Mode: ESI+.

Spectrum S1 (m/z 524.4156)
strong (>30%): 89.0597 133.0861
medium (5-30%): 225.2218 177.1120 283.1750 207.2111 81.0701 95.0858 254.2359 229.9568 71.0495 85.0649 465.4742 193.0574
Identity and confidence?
Fragments: 283.1750 C12H27O7+, 225.2218 C15H29O+. Best ion formula, uncertain: C27H58NO8+. Observed at 375 s.

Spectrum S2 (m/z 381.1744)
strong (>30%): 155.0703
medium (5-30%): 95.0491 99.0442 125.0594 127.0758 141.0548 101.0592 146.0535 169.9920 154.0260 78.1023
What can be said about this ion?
C16H29O10+; most likely C16H28O10 as [M+H]+. No structure assigned. Observed at 386 s.

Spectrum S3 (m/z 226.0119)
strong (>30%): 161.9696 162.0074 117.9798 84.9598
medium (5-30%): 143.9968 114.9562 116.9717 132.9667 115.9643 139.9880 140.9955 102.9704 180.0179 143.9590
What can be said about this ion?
Reads as inorganic or metal-containing ion. Observed at 389 s.

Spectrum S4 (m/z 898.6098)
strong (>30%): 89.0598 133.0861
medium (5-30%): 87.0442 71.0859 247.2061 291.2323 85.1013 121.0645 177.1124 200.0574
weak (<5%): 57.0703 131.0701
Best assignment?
Assigned ions: 291.2323 C19H31O2+, 247.2061 C17H27O+, 133.0861 C6H13O3+, 89.0598 C4H9O2+, 87.0442 C4H7O2+, 71.0859 C5H11+. Tentatively CCCCCCCCCc1ccc(OCCOCCOCCOCCOCCOCCOCCOCCOCCOCCOCCOCCOCCOCCOCCO)cc1 or a related isomer (C45H84O16, [M+NH4]+). Class: Phenol ethers. Observed at 398 s.
Chance of each structure for C45H84O16 [M+NH4]+: CCCCCCCCCc1ccc(OCCOCCOCCOCCOCCOCCOCCOCCOCCOCCOCCOCCOCCOCCOCCO)cc1 (0.38); CCCCCCCCCc1ccccc1OCCOCCOCCOCCOCCOCCOCCOCCOCCOCCOCCOCCOCCOCCOCCO (0.06); CCC(C)CCC(CC)c1ccc(OCCOCCOCCOCCOCCOCCOCCOCCOCCOCCOCCOCCOCCOCCOCCO)cc1 (0.04); CCCCCCC(C)(C)c1ccc(OCCOCCOCCOCCOCCOCCOCCOCCOCCOCCOCCOCCOCCOCCOCCO)cc1 (0.04); CCCCCC(C)(CC)c1ccc(OCCOCCOCCOCCOCCOCCOCCOCCOCCOCCOCCOCCOCCOCCOCCO)cc1 (0.03); something else (0.45)

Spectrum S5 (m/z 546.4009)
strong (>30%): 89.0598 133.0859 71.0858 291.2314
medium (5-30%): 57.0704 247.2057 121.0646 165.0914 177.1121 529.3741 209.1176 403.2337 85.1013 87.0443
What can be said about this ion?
Main product ions: 291.2314 C19H31O2+, 71.0858 C5H11+. Tentatively CCCCCCCCCc1ccc(OCCOCCOCCOCCOCCOCCOCCO)cc1 (C29H52O8, [M+NH4]+). Class: Phenol ethers. Observed at 399 s.
Chance of each structure for C29H52O8 [M+NH4]+: CCCCCCCCCc1ccc(OCCOCCOCCOCCOCCOCCOCCO)cc1 (0.55); CCCCCCC(C)(C)c1ccc(OCCOCCOCCOCCOCCOCCOCCO)cc1 (0.09); CCC(C)CCC(CC)c1ccc(OCCOCCOCCOCCOCCOCCOCCO)cc1 (0.04); something else (0.32)

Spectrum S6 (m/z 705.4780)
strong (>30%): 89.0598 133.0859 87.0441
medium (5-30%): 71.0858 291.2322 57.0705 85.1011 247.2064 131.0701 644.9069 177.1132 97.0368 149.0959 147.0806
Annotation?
Peaks explained: 133.0859 C6H13O3+, 89.0598 C4H9O2+. Tentatively CCCCCCCCCc1ccc(OCCOCCOCCOCCOCCOCCOCCOCCOCCOCCOCCO)cc1 or a related isomer (C37H68O12, [M+H]+). Class: Phenol ethers. Observed at 401 s.
Chance of each structure for C37H68O12 [M+H]+: CCCCCCCCCc1ccc(OCCOCCOCCOCCOCCOCCOCCOCCOCCOCCOCCO)cc1 (0.30); something else (0.70)

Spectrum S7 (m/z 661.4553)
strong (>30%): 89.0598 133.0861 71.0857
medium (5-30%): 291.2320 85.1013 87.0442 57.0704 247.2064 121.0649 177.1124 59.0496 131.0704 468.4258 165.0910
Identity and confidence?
Assigned ions: 291.2320 C19H31O2+, 133.0861 C6H13O3+, 89.0598 C4H9O2+, 87.0442 C4H7O2+, 85.1013 C6H13+, 71.0857 C5H11+. Tentatively CCCCCCCCCc1ccc(OCCOCCOCCOCCOCCOCCOCCOCCOCCOCCO)cc1 or a related isomer (C35H64O11, [M+H]+). Class: Phenol ethers. Observed at 401 s.
Chance of each structure for C35H64O11 [M+H]+: CCCCCCCCCc1ccc(OCCOCCOCCOCCOCCOCCOCCOCCOCCOCCO)cc1 (0.33); CC(C)CC(C)CC(C)c1ccc(OCCOCCOCCOCCOCCOCCOCCOCCOCCOCCO)cc1 (0.08); CC(C)C(C)CC(C)(C)c1ccc(OCCOCCOCCOCCOCCOCCOCCOCCOCCOCCO)cc1 (0.06); CCCCCCC(C)(C)c1ccc(OCCOCCOCCOCCOCCOCCOCCOCCOCCOCCO)cc1 (0.04); CCCCCCCCCc1ccccc1OCCOCCOCCOCCOCCOCCOCCOCCOCCOCCO (0.03); something else (0.46)

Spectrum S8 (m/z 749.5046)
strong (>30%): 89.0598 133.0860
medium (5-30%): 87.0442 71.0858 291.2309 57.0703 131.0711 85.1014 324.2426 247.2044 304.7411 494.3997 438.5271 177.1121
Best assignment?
Fragment formulas: 133.0860 C6H13O3+, 89.0598 C4H9O2+, 87.0442 C4H7O2+. Tentatively CCCCCCCCCc1ccc(OCCOCCOCCOCCOCCOCCOCCOCCOCCOCCOCCOCCO)cc1 (C39H72O13, [M+H]+). Observed at 401 s.
Chance of each structure for C39H72O13 [M+H]+: CCCCCCCCCc1ccc(OCCOCCOCCOCCOCCOCCOCCOCCOCCOCCOCCOCCO)cc1 (0.64); something else (0.36)

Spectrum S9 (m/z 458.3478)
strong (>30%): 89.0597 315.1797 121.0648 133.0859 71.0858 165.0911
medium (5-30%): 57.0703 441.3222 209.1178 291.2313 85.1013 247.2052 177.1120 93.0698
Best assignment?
Main product ions: 315.1797 C16H27O6+, 165.0911 C10H13O2+, 121.0648 C8H9O+, 71.0858 C5H11+. Tentatively CCCCCCCCCc1ccc(OCCOCCOCCOCCOCCO)cc1 or a related isomer (C25H44O6, [M+NH4]+). Class: Benzene and substituted derivatives. Observed at 402 s.
Chance of each structure for C25H44O6 [M+NH4]+: CCCCCCC(C)(C)c1ccc(OCCOCCOCCOCCOCCO)cc1 (0.28); CCCCCCCCCc1ccc(OCCOCCOCCOCCOCCO)cc1 (0.14); something else (0.58)

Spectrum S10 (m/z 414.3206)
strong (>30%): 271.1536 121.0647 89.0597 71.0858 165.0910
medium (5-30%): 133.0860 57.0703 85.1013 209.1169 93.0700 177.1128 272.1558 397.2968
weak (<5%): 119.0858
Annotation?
Fragment formulas: 271.1536 C14H23O5+, 121.0647 C8H9O+. Tentatively nonoxynol 4, CCCCCCCCCc1ccc(OCCOCCOCCOCCO)cc1 or a related isomer (C23H40O5, [M+NH4]+). Observed at 402 s.
Chance of each structure for C23H40O5 [M+NH4]+: CCCCCCC(C)(C)c1ccc(OCCOCCOCCOCCO)cc1 (0.30); nonoxynol 4, CCCCCCCCCc1ccc(OCCOCCOCCOCCO)cc1 (0.19); something else (0.51)

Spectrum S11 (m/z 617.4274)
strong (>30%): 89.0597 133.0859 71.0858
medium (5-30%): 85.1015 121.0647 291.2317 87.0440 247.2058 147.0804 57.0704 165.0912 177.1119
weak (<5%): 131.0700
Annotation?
Fragment formulas: 133.0859 C6H13O3+, 89.0597 C4H9O2+. [M+H]+ of C33H60O10, probably Nonoxynol-9, CCCCCCCCCc1ccc(OCCOCCOCCOCCOCCOCCOCCOCCOCCO)cc1. Class: Phenol ethers. Observed at 403 s.
Chance of each structure for C33H60O10 [M+H]+: Nonoxynol-9, CCCCCCCCCc1ccc(OCCOCCOCCOCCOCCOCCOCCOCCOCCO)cc1 (0.75); CCC(C)CC(C)(CC)c1ccc(OCCOCCOCCOCCOCCOCCOCCOCCOCCO)cc1 (0.04); something else (0.21)

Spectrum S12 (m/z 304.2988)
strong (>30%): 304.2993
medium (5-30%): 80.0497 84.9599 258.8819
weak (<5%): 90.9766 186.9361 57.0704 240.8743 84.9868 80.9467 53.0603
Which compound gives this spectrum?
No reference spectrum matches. No confident formula. Fragments with one fitting formula: 80.0497 C5H6N+, 57.0704 C4H9+. Observed at 403 s.

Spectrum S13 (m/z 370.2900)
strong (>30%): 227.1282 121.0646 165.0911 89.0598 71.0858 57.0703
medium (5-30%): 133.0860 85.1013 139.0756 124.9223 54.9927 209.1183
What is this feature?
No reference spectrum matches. No confident formula. Fragments with one fitting formula: 165.0911 C10H13O2+, 121.0646 C8H9O+, 89.0598 C4H9O2+, 71.0858 C5H11+, 57.0703 C4H9+. Commonly read as 89.0598 (polyethylene glycol unit), though other structures fit. Observed at 403 s.

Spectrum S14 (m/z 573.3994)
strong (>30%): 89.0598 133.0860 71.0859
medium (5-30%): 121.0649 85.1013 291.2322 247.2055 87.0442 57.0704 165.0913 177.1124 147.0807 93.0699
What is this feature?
Fragments: 121.0649 C8H9O+, 85.1013 C6H13+, 71.0859 C5H11+. Tentatively CCCCCCCCCc1ccc(OCCOCCOCCOCCOCCOCCOCCOCCO)cc1 or a related isomer (C31H56O9, [M+H]+). Class: Phenol ethers. Observed at 404 s.
Chance of each structure for C31H56O9 [M+H]+: CCCCCCCCCc1ccc(OCCOCCOCCOCCOCCOCCOCCOCCO)cc1 (0.36); CCCCCCC(C)(C)c1ccc(OCCOCCOCCOCCOCCOCCOCCOCCO)cc1 (0.04); CCCCC(CCCC)c1ccc(OCCOCCOCCOCCOCCOCCOCCOCCO)cc1 (0.03); something else (0.57)

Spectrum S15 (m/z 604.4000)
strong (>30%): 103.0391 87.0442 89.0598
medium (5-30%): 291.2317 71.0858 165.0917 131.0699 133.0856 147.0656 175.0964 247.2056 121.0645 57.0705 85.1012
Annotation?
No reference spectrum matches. No confident formula. Fragments with one fitting formula: 131.0699 C6H11O3+, 103.0391 C4H7O3+, 89.0598 C4H9O2+, 87.0442 C4H7O2+, 71.0858 C5H11+. Commonly read as 89.0598 (polyethylene glycol unit), though other structures fit. Observed at 405 s.

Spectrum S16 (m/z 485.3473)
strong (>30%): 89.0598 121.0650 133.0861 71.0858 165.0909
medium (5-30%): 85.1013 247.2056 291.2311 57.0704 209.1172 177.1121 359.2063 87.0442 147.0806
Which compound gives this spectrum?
Fragment formulas: 165.0909 C10H13O2+, 121.0650 C8H9O+, 85.1013 C6H13+, 71.0858 C5H11+. Tentatively CCCCCCCCCc1ccc(OCCOCCOCCOCCOCCOCCO)cc1 or a related isomer (C27H48O7, [M+H]+). Observed at 405 s.
Chance of each structure for C27H48O7 [M+H]+: CCCCCCCCCc1ccc(OCCOCCOCCOCCOCCOCCO)cc1 (0.32); CCCCCCC(C)(C)c1ccc(OCCOCCOCCOCCOCCOCCO)cc1 (0.12); CCC(C)CCC(CC)c1ccc(OCCOCCOCCOCCOCCOCCO)cc1 (0.04); something else (0.52)

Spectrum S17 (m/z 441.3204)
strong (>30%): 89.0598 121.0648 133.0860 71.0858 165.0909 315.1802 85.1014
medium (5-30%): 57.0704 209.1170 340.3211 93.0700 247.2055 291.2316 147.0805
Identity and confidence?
Main product ions: 315.1802 C16H27O6+, 165.0909 C10H13O2+, 121.0648 C8H9O+, 71.0858 C5H11+. Tentatively CCCCCCCCCc1ccc(OCCOCCOCCOCCOCCO)cc1 or a related isomer (C25H44O6, [M+H]+). Observed at 406 s.
Chance of each structure for C25H44O6 [M+H]+: CCCCCCCCCc1ccc(OCCOCCOCCOCCOCCO)cc1 (0.28); CCCCCCC(C)(C)c1ccc(OCCOCCOCCOCCOCCO)cc1 (0.14); something else (0.58)

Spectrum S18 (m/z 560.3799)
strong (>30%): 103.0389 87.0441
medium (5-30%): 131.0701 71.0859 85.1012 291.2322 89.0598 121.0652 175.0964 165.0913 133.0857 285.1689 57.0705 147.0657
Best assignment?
Assigned ions: 131.0701 C6H11O3+, 103.0389 C4H7O3+, 87.0441 C4H7O2+. Tentatively CCCCCCCCCc1ccc(OCCOCCOCCOCCOCCOCCOCC(=O)O)cc1 or a related isomer (C29H50O9, [M+NH4]+). Observed at 406 s.
Chance of each structure for C29H50O9 [M+NH4]+: CCCCCCCCCc1ccc(OCCOCCOCCOCCOCCOCCOCC(=O)O)cc1 (0.36); CCC(C)CCC(CC)c1ccc(OCCOCCOCCOCCOCCOCCOCC(=O)O)cc1 (0.08); something else (0.56)

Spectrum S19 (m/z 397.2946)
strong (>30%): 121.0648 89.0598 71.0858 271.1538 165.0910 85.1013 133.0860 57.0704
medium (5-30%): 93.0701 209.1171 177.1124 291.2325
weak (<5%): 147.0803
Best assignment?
Main product ions: 271.1538 C14H23O5+, 165.0910 C10H13O2+, 121.0648 C8H9O+, 85.1013 C6H13+, 71.0858 C5H11+, 57.0704 C4H9+. Tentatively nonoxynol 4, CCCCCCCCCc1ccc(OCCOCCOCCOCCO)cc1 or a related isomer (C23H40O5, [M+H]+). Observed at 407 s.
Chance of each structure for C23H40O5 [M+H]+: CCCCCCC(C)(C)c1ccc(OCCOCCOCCOCCO)cc1 (0.17); nonoxynol 4, CCCCCCCCCc1ccc(OCCOCCOCCOCCO)cc1 (0.15); something else (0.68)

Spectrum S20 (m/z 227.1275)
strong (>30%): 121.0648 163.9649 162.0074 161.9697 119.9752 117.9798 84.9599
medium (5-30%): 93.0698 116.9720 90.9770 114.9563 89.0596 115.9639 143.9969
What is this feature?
Main product ions: 121.0648 C8H9O+, 93.0698 C7H9+. Tentatively 2-[2-(2-phenoxyethoxy)ethoxy]ethanol, OCCOCCOCCOc1ccccc1 (C12H18O4, [M+H]+). Some main peaks are unassigned, so the spectrum may be mixed. Observed at 408 s.

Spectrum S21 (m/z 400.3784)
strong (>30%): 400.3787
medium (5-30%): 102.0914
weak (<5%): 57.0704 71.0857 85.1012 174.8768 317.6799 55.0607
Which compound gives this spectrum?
Fragment formulas: 102.0914 C5H12NO+, 57.0704 C4H9+. Ion formula C24H50NO3+; adduct and structure open. Observed at 408 s.
Chance of each structure for C24H46O3 [M+NH4]+: Lauric anhydride, CCCCCCCCCCCC(=O)OC(=O)CCCCCCCCCCC (0.21); something else (0.79)

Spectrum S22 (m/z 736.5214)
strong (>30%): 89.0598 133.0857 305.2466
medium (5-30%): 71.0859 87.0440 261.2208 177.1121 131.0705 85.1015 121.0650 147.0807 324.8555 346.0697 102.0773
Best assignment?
Peaks explained: 305.2466 C20H33O2+, 261.2208 C18H29O+, 133.0857 C6H13O3+, 89.0598 C4H9O2+, 87.0440 C4H7O2+, 71.0859 C5H11+. C38H74NO12+; most likely C38H70O12 as [M+NH4]+. No structure assigned. Class: Phenol ethers. Observed at 413 s.
Chance of each structure for C38H70O12 [M+NH4]+: CCCCCCCCCCc1ccc(OCCOCCOCCOCCOCCOCCOCCOCCOCCOCCOCCO)cc1 (in silico) (0.12); something else (0.88)

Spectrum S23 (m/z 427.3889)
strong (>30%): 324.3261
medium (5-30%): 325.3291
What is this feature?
Tentatively carboxymethyl-dimethyl-[3-(octadecanoylamino)propyl]azanium, CCCCCCCCCCCCCCCCCC(=O)NCCC[N+](C)(C)CC(=O)[O-] or a related isomer (C25H50N2O3, [M+H]+). Observed at 415 s.
Chance of each structure for C25H50N2O3 [M+H]+: carboxymethyl-dimethyl-[3-(octadecanoylamino)propyl]azanium, CCCCCCCCCCCCCCCCCC(=O)NCCC[N+](C)(C)CC(=O)[O-] (0.60); CC(C)CCCCCCCCCCCCCCC(=O)NCCC[N+](C)(C)CC(=O)[O-] (0.04); something else (0.36)

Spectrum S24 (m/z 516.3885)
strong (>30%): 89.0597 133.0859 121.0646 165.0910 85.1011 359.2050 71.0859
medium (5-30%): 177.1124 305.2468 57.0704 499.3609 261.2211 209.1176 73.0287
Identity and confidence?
Tentatively CCCCCCCCCCc1ccc(OCCOCCOCCOCCOCCOCCO)cc1 or a related isomer (C28H50O7, [M+NH4]+). Observed at 419 s.
Chance of each structure for C28H50O7 [M+NH4]+: CCCCCCCCCCc1ccc(OCCOCCOCCOCCOCCOCCO)cc1 (0.30); CCCCCCCC(C)(C)c1ccc(OCCOCCOCCOCCOCCOCCO)cc1 (in silico) (0.03); something else (0.67)

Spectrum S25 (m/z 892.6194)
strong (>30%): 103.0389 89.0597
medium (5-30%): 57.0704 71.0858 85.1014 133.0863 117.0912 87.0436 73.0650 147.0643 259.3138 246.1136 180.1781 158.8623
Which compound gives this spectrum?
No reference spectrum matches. No confident formula. Fragments with one fitting formula: 103.0389 C4H7O3+, 89.0597 C4H9O2+, 85.1014 C6H13+, 71.0858 C5H11+, 57.0704 C4H9+. Commonly read as 89.0597 (polyethylene glycol unit), though other structures fit. Observed at 431 s.

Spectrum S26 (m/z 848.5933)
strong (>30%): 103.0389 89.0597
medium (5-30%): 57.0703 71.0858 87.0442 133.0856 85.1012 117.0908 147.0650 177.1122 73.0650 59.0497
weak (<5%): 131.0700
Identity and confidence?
Peaks explained: 103.0389 C4H7O3+, 89.0597 C4H9O2+. C41H86NO16+; most likely C41H82O16 as [M+NH4]+. No structure assigned. Class: Carboxylic acids and derivatives. Observed at 432 s.
Chance of each structure for C41H82O16 [M+NH4]+: CCCCCCCCCCCCCOCCOCCOCCOCCOCCOCCOCCOCCOCCOCCOCCOCCOCCOCC(=O)O (in silico) (0.09); CCCCCCCCCCCCCOC(=O)COCCOCCOCCOCCOCCOCCOCCOCCOCCOCCOCCOCCOCCO (in silico) (0.03); something else (0.88)

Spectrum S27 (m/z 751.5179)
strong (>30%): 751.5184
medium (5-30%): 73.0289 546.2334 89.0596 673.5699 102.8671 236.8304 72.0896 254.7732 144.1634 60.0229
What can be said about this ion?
Ion formula C37H76NaO13+; adduct and structure open. This ion alone may not settle the call. Observed at 433 s.

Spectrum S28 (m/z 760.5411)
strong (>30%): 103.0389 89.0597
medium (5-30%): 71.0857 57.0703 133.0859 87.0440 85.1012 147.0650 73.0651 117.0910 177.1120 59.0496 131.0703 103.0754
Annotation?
Fragment formulas: 103.0389 C4H7O3+, 89.0597 C4H9O2+. Tentatively CCCCCCCCCCCCCOCCOCCOCCOCCOCCOCCOCCOCCOCCOCCOCCOCC(=O)O or a related isomer (C37H74O14, [M+NH4]+). Class: Carboxylic acids and derivatives. Observed at 434 s.
Chance of each structure for C37H74O14 [M+NH4]+: CCCCCCCCCCCCCOCCOCCOCCOCCOCCOCCOCCOCCOCCOCCOCCOCC(=O)O (0.57); something else (0.43)

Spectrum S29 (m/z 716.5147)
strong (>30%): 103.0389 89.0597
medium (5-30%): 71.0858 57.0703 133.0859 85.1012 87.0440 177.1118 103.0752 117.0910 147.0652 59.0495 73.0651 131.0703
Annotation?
Main product ions: 103.0389 C4H7O3+, 89.0597 C4H9O2+. Tentatively CCCCCCCCCCCCCOCCOCCOCCOCCOCCOCCOCCOCCOCCOCCOCC(=O)O or a related isomer (C35H70O13, [M+NH4]+). Class: Carboxylic acids and derivatives. Observed at 434 s.
Chance of each structure for C35H70O13 [M+NH4]+: CCCCCCCCCCCCCOCCOCCOCCOCCOCCOCCOCCOCCOCCOCCOCC(=O)O (0.59); something else (0.41)

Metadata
Source: Homo sapiens
Mass spectrometer: Q Exactive
Preparation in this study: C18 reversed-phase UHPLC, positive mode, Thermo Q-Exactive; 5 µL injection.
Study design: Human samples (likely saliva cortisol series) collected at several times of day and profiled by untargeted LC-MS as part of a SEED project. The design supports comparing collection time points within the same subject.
Sample: method: C18 reversed-phase, positive mode, Q Exactive; time: 10:00
Data set: SEED - - part 1 Jan 2018
